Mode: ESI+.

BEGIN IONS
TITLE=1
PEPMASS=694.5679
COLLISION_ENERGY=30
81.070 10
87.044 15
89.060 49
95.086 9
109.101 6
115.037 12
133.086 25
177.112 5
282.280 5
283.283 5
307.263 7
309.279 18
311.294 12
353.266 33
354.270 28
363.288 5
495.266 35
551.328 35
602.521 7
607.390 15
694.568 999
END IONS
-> Best ion formula, uncertain: C40H78NaO7+. What was isolated is the M+1 isotope of that ion. Confidence 0.75. tR 358 s.

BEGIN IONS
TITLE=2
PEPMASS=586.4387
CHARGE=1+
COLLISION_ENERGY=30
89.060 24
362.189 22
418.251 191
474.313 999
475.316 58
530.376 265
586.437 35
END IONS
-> Ion C36H61NO3P+, likely [M+H]+ of C36H60NO3P; structure open. Likely class: Benzene and substituted derivatives. Confidence 0.81. tR 360 s.
Peaks: m/z 418.251 C24H37NO3P+; m/z 474.313 C28H45NO3P+; m/z 530.376 C32H53NO3P+ (C4H8 lost); m/z 586.437 precursor
Ranked candidates for C36H60NO3P [M+H]+: 0.11 CCCCN(CCCC)P(=O)(Oc1ccc(C(C)(C)C)cc1C(C)(C)C)Oc1ccc(C(C)(C)C)cc1C(C)(C)C (in silico); 0.03 CC(C)(C)c1cc(C(C)(C)C)c(OP(N)(=O)Oc2c(C(C)(C)C)cc(C(C)(C)C)cc2C(C)(C)C)c(C(C)(C)C)c1 (in silico); 0.86 not listed

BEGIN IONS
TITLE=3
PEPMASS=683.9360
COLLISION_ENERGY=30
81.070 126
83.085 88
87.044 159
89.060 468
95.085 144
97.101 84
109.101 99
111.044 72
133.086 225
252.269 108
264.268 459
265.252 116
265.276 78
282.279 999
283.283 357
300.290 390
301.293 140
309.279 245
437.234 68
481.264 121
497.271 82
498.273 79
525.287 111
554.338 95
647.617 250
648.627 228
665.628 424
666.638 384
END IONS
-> Fragments with one fitting formula: 133.086 C6H13O3+, 111.044 C6H7O2+, 109.101 C8H13+, 97.101 C7H13+, 95.085 C7H11+, 89.060 C4H9O2+, 87.044 C4H7O2+, 83.085 C6H11+, 81.070 C6H9+. Possible markers: 133.086 (polyethylene glycol unit), 89.060 (polyethylene glycol unit). The spectrum may be mixed. tR 360 s.

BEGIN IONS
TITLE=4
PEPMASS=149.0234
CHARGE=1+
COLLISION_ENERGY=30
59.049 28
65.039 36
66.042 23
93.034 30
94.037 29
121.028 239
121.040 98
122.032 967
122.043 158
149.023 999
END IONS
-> Best ion formula, uncertain: C8H5O3+. Possibly formed in the source. tR 361 s.

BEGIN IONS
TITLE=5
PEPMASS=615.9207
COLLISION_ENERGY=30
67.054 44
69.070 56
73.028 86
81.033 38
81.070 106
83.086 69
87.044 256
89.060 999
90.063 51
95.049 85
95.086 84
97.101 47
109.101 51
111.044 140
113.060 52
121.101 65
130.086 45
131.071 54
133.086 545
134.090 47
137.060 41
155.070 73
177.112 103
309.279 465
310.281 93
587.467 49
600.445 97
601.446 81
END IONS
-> Fragments with one fitting formula: 155.070 C8H11O3+, 133.086 C6H13O3+, 131.071 C6H11O3+, 121.101 C9H13+, 113.060 C6H9O2+, 111.044 C6H7O2+, 109.101 C8H13+, 95.086 C7H11+, 95.049 C6H7O+, 89.060 C4H9O2+, 87.044 C4H7O2+, 83.086 C6H11+, 81.070 C6H9+, 73.028 C3H5O2+, 69.070 C5H9+. Possible markers: 133.086 (polyethylene glycol unit), 89.060 (polyethylene glycol unit). The spectrum may be mixed. tR 366 s.

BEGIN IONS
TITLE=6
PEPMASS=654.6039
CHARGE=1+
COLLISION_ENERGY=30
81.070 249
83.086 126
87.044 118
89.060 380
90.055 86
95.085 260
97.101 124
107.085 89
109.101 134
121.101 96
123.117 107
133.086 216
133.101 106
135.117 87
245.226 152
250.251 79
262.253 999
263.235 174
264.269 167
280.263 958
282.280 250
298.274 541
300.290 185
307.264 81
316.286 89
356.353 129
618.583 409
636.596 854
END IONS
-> Ion C40H80NO5+, likely [M+H]+ of C40H79NO5; structure open. Likely class: Sphingolipids. Confidence 0.95. tR 377 s.
Peaks: m/z 81.070 C6H9+; m/z 83.086 C6H11+; m/z 87.044 C4H7O2+; m/z 90.055 C3H8NO2+; m/z 95.085 C7H11+; m/z 97.101 C7H13+; m/z 107.085 C8H11+; m/z 109.101 C8H13+; m/z 121.101 C9H13+; m/z 123.117 C9H15+; m/z 133.101 C10H13+; m/z 135.117 C10H15+; m/z 245.226 C18H29+; m/z 262.253 C18H32N+; m/z 264.269 C18H34N+; m/z 280.263 C18H34NO+; m/z 282.280 C18H36NO+; m/z 298.274 C18H36NO2+; m/z 300.290 C18H38NO2+; m/z 307.264 C20H35O2+; m/z 356.353 C22H46NO2+; m/z 618.583 C40H76NO3+ (2 H2O lost)

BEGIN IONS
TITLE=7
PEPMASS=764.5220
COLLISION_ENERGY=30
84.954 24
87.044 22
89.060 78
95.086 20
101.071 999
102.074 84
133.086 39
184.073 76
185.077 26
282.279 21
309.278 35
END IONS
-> Fragments with one fitting formula: 101.071 C4H9N2O+, 89.060 C4H9O2+. tR 394 s.

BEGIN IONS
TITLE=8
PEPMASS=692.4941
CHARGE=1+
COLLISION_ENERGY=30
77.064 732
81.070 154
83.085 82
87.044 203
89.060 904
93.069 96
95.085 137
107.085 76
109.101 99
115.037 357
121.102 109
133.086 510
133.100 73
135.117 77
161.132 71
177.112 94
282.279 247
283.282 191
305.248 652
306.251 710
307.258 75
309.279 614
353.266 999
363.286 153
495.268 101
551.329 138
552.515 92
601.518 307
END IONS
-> Fragments with one fitting formula: 161.132 C12H17+, 135.117 C10H15+, 133.086 C6H13O3+, 121.102 C9H13+, 109.101 C8H13+, 107.085 C8H11+, 95.085 C7H11+, 93.069 C7H9+, 89.060 C4H9O2+, 87.044 C4H7O2+, 83.085 C6H11+, 81.070 C6H9+. Possible markers: 133.086 (polyethylene glycol unit), 89.060 (polyethylene glycol unit). tR 408 s.

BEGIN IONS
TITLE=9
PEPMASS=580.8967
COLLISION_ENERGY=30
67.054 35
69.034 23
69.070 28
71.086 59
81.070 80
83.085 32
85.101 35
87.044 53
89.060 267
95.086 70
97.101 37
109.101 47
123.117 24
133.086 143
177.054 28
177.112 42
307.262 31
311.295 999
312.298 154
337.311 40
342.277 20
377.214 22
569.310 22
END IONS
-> Fragments with one fitting formula: 133.086 C6H13O3+, 95.086 C7H11+, 89.060 C4H9O2+, 87.044 C4H7O2+, 81.070 C6H9+, 71.086 C5H11+. Possible markers: 89.060 (polyethylene glycol unit). The spectrum may be mixed. tR 412 s.

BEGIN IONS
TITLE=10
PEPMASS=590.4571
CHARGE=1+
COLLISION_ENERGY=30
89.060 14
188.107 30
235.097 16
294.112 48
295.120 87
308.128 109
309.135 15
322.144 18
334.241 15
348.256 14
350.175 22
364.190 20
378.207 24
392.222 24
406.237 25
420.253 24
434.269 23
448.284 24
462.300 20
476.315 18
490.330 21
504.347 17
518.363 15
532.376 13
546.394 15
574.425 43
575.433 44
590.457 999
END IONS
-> Ranked ion formulas (unconfirmed): C39H60NO3+, score 0.86. Under C39H60NO3+: assigned ions: 574.425 C38H56NO3+, 546.394 C36H52NO3+, 518.363 C34H48NO3+, 504.347 C33H46NO3+, 490.330 C32H44NO3+, 476.315 C31H42NO3+, 462.300 C30H40NO3+, 448.284 C29H38NO3+, 434.269 C28H36NO3+, 420.253 C27H34NO3+, 406.237 C26H32NO3+, 392.222 C25H30NO3+, 378.207 C24H28NO3+, 364.190 C23H26NO3+, 350.175 C22H24NO3+, 322.144 C20H20NO3+, 308.128 C19H18NO3+, 294.112 C18H16NO3+, 188.107 C12H14NO+. tR 417 s.

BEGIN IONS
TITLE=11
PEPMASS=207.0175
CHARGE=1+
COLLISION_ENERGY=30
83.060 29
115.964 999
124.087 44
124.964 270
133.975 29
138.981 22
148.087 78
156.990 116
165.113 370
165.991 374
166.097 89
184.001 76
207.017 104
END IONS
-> Unknown. tR 438 s.

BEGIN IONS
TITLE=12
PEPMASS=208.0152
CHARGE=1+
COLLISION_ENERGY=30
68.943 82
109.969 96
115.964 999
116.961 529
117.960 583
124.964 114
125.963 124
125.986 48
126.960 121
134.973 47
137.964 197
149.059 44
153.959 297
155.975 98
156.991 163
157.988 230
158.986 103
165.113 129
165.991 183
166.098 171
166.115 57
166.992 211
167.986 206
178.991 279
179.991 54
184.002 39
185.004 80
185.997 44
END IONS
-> Reads as inorganic or metal-containing ion. Confidence 0.80. The spectrum may be mixed. tR 441 s.

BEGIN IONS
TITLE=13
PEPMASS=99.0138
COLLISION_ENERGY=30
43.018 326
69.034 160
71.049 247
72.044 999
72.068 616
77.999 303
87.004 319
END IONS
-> No annotation. The spectrum may be mixed. tR 480 s.

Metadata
Species: Lacticaseibacillus casei
Instrument: Thermo Orbitrap Exploris 120
Sample: method: positive ion mode, reversed phase; material: bacterial cells; genotype: wild type; time: 2 hours; treatment: hydrogen peroxide oxidative stress; medium: MRS; dose: 1.5 mM
Title: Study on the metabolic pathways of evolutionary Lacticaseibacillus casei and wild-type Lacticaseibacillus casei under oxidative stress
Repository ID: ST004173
